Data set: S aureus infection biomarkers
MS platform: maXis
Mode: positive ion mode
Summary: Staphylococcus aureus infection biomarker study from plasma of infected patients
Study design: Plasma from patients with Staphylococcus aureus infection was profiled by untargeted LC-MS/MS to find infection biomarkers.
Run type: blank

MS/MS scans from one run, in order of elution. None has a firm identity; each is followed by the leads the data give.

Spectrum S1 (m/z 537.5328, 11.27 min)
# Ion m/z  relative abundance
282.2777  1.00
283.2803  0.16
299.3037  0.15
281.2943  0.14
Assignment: Tentatively N-[2-(hexadecanoylamino)ethyl]hexadecanamide, CCCCCCCCCCCCCCCC(=O)NCCNC(=O)CCCCCCCCCCCCCCC or a related isomer (C34H68N2O2, [M+H]+). Likely class: Fatty Acyls.
Ranked candidates for C34H68N2O2 [M+H]+: N-[2-(hexadecanoylamino)ethyl]hexadecanamide, CCCCCCCCCCCCCCCC(=O)NCCNC(=O)CCCCCCCCCCCCCCC (0.68) | something else (0.32)

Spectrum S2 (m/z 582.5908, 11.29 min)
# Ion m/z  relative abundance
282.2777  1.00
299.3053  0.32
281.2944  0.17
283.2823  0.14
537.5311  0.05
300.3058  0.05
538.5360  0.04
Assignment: Main product ions: 299.3053 C18H39N2O+, 282.2777 C18H36NO+, 281.2944 C18H37N2+. C36H76N3O2+; most likely C36H72N2O2 as [M+NH4]+. No structure assigned.
Ranked candidates for C36H72N2O2 [M+NH4]+: N-[2-(hexadecanoylamino)ethyl]octadecanamide, CCCCCCCCCCCCCCCCCC(=O)NCCNC(=O)CCCCCCCCCCCCCCC (0.48) | something else (0.52)

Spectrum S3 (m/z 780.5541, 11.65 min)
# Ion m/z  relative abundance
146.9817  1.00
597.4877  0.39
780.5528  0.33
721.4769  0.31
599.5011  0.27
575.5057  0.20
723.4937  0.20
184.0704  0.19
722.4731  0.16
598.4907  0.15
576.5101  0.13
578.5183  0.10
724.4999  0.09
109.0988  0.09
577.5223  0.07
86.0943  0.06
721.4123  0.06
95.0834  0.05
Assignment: Precursor loses C3H9N to 721.4769. C42H80NNaO8P+; most likely C42H80NO8P as [M+Na]+. No structure assigned. Likely class: Glycerophospholipids.

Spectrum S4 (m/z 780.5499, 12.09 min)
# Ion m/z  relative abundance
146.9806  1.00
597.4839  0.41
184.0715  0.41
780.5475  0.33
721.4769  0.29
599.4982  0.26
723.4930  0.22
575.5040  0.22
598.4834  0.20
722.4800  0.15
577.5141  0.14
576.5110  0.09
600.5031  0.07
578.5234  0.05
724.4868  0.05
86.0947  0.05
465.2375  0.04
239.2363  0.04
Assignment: Precursor loses C3H9N to 721.4769. Peaks explained: 723.4930 C41H72O8P+, 721.4769 C41H70O8P+. Best ion formula, uncertain: C44H79NO8P+. Likely class: Glycerophospholipids.

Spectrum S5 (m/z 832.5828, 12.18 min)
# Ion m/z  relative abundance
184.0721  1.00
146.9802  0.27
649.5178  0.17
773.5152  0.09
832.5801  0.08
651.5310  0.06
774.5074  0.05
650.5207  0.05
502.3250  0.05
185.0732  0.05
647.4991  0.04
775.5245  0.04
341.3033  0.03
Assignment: Best ion formula, uncertain: C46H84NNaO8P+. Likely class: Glycerophospholipids.

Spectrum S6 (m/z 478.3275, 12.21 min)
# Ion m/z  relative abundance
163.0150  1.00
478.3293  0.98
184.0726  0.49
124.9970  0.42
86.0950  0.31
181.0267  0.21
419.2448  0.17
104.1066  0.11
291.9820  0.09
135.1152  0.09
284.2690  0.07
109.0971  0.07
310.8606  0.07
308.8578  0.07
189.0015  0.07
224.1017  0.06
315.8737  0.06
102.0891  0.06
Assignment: Main product ions: 163.0150 C5H8O4P+, 104.1066 C5H14NO+, 86.0950 C5H12N+. The ion is C24H49NO6P+. Likely class: Glycerophospholipids.

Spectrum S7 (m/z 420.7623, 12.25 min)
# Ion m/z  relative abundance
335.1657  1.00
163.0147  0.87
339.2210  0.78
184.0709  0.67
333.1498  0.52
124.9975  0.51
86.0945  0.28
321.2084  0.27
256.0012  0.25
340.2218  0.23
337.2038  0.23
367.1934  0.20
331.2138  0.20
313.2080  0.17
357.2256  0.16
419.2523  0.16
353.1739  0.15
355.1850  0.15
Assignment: Fragments with one fitting formula: 86.0945 C5H12N+.

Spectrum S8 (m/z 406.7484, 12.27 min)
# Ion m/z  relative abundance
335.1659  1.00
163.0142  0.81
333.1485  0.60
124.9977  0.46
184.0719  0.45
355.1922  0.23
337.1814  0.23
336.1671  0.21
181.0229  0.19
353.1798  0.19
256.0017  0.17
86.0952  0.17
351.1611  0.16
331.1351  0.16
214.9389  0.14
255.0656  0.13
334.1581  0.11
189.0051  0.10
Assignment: Fragments with one fitting formula: 86.0952 C5H12N+.
